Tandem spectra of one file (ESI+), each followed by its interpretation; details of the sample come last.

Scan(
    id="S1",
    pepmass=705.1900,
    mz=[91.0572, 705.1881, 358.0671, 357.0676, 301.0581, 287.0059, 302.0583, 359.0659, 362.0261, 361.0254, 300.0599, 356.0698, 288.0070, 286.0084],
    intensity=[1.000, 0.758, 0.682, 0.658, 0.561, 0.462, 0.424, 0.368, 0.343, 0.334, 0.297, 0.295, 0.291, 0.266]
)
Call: No confident match or formula. Observed at 12.9 min.

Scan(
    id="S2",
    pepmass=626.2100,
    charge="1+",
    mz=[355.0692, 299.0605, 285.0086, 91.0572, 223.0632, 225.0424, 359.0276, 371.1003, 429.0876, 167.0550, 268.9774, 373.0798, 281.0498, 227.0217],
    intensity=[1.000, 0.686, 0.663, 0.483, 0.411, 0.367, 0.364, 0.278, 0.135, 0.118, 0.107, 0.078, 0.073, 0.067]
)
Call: Reads as siloxane background ion. Observed at 11.3 min.

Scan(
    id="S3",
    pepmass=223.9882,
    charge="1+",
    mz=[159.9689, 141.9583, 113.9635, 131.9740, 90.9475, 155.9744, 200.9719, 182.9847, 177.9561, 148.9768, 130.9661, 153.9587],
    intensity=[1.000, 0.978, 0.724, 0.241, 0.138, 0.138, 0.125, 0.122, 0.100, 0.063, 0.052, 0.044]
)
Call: Reads as inorganic or metal-containing ion. Observed at 13.5 min.

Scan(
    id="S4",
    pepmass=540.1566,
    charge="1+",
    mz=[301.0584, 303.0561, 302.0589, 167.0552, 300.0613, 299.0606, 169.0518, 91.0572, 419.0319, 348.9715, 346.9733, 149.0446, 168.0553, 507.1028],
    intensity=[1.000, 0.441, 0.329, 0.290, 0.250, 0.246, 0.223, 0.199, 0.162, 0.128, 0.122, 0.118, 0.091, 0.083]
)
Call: Unknown. Observed at 12.3 min.

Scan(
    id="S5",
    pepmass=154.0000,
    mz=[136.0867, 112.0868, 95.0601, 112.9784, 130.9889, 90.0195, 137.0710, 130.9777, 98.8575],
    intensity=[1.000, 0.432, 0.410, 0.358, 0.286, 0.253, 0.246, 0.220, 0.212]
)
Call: Not annotated. Observed at 6.1 min.

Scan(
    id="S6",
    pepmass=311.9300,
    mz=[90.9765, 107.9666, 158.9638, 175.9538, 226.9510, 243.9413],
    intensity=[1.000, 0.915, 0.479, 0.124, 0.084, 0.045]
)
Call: Reads as inorganic or metal-containing ion. Observed at 13.1 min.

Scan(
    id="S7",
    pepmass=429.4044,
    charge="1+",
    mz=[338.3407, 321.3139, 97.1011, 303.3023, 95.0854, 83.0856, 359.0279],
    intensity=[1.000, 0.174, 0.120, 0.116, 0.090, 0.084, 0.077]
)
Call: Best ion formula, uncertain: C25H53N2O3+. Observed at 11.5 min.
Annotated peaks: 83.0856: C6H11+; 95.0854: C7H11+; 97.1011: C7H13+; 321.3139: C22H41O+ (loss of C3H12N2O2); 338.3407: C22H44NO+ (loss of C3H9NO2)

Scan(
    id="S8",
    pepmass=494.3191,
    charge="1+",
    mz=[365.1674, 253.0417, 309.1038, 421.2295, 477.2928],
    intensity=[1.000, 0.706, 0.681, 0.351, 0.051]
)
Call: Best ion formula, uncertain: C20H48NO12+. This ion alone may not settle the call. Observed at 12.4 min.

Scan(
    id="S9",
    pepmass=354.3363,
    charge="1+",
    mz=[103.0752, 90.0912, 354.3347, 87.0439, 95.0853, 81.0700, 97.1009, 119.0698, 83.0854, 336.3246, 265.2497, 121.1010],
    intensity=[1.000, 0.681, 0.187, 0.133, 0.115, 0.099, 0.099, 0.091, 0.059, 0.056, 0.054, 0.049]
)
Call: Ion C22H44NO2+, likely [M+H]+ of C22H43NO2; structure open. Observed at 11.4 min.
Annotated peaks: 81.0700: C6H9+; 83.0854: C6H11+; 87.0439: C4H7O2+; 90.0912: C4H12NO+; 95.0853: C7H11+; 97.1009: C7H13+; 103.0752: C5H11O2+; 121.1010: C9H13+; 336.3246: C22H42NO+ (loss of H2O); 354.3347: C22H44NO2+ (precursor)

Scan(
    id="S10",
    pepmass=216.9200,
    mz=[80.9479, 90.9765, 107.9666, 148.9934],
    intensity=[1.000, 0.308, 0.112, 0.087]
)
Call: Reads as inorganic or metal-containing ion. Observed at 10.7 min.

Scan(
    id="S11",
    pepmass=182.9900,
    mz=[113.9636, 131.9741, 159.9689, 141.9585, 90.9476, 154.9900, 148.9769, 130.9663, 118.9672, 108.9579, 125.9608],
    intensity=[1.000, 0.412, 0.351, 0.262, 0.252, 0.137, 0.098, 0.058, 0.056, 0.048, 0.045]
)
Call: Reads as inorganic or metal-containing ion. Observed at 10.8 min.

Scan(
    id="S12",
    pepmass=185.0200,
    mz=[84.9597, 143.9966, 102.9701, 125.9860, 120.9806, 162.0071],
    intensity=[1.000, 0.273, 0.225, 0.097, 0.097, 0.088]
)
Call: Reads as inorganic or metal-containing ion. Observed at 14.8 min.

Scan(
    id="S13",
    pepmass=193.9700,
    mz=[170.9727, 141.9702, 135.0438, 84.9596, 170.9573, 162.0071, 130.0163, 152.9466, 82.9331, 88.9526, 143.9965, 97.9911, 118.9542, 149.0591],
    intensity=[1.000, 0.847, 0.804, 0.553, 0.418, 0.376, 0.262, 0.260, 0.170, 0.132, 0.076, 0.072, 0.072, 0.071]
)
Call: Reads as inorganic or metal-containing ion. Observed at 0.7 min.

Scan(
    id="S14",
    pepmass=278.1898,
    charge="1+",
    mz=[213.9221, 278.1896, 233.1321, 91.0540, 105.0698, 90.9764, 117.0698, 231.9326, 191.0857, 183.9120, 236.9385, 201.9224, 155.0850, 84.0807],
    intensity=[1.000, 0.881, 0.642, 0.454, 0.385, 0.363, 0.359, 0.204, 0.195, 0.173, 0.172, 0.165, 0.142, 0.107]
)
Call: The ion is C20H24N+. Class: Dibenzocycloheptenes. Observed at 13.4 min.
Annotated peaks: 84.0807: C5H10N+ (loss of C15H14); 91.0540: C7H7+ (loss of C13H17N); 105.0698: C8H9+ (loss of C12H15N); 117.0698: C9H9+ (loss of C11H15N); 155.0850: C12H11+ (loss of C8H13N); 191.0857: C15H11+ (loss of C5H13N); 233.1321: C18H17+ (loss of C2H7N); 278.1896: C20H24N+ (precursor)

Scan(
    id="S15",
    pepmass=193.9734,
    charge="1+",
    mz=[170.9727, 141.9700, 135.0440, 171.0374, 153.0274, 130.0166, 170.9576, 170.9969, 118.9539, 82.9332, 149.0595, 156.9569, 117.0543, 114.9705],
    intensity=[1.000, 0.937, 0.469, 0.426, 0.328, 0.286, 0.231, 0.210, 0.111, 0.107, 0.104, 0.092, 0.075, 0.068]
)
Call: Reads as inorganic or metal-containing ion. Observed at 0.9 min.

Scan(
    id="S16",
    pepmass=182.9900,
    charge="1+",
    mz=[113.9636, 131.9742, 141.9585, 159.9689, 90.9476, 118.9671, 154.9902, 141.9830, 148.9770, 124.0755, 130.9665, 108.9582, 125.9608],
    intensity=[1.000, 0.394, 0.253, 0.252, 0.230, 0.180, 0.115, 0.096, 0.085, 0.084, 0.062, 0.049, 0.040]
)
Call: Reads as inorganic or metal-containing ion. Observed at 12.1 min.

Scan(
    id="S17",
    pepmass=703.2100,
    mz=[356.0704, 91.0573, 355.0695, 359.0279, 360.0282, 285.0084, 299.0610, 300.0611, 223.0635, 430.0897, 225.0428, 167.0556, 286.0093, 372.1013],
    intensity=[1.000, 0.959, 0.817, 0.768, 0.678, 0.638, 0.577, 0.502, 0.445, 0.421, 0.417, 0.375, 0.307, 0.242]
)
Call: Reads as siloxane background ion. Observed at 11.0 min.

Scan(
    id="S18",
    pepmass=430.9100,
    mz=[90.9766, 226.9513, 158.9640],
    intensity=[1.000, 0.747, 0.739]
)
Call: Reads as inorganic or metal-containing ion. Observed at 10.6 min.

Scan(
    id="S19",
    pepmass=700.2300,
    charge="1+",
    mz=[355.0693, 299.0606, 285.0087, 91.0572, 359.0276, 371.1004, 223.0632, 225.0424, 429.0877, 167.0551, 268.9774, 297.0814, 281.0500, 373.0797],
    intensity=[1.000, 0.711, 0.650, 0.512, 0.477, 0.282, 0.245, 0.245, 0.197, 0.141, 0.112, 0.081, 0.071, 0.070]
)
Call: Reads as siloxane background ion. Observed at 12.9 min.

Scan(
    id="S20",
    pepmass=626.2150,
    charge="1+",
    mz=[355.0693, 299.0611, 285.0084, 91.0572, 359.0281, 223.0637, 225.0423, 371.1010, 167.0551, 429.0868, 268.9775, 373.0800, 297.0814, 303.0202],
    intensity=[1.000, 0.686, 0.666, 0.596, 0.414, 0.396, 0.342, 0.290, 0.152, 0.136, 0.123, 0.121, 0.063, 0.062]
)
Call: Reads as siloxane background ion. Observed at 12.5 min.
